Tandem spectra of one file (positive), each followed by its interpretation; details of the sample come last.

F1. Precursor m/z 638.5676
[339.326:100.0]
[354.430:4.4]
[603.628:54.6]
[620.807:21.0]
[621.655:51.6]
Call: Best ion formula, uncertain: C39H76NO5+. RT 3699 s.

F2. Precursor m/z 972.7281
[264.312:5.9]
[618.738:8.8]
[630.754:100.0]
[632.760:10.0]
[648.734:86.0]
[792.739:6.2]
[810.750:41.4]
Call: Ion formula C54H102NO13+; adduct and structure open. Likely class: Sphingolipids. A better scan would help confirm this. RT 3700 s.
Annotated peaks: m/z 810.750 C50H100NO6+ loss of C4H2O7; m/z 792.739 C50H98NO5+ loss of C4H4O8; m/z 648.734 C45H94N+

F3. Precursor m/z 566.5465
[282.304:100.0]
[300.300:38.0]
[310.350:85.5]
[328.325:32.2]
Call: Best ion formula, uncertain: C36H72NO3+. A better scan would help confirm this. Much of the strong signal is not assigned to this ion. RT 3704 s.

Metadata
Organism: Homo sapiens
Instrument: LTQ Orbitrap Velos
Study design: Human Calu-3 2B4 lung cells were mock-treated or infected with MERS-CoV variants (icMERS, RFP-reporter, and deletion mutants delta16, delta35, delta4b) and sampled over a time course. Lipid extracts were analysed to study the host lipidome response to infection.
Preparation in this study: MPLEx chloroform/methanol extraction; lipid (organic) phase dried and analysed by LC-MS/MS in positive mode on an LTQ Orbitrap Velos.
Treatment: MERS-CoV delta16 mutant infection
Time: 3 hours
Material: Calu-3 2B4 cells
Method: lipidomics, positive mode
Project: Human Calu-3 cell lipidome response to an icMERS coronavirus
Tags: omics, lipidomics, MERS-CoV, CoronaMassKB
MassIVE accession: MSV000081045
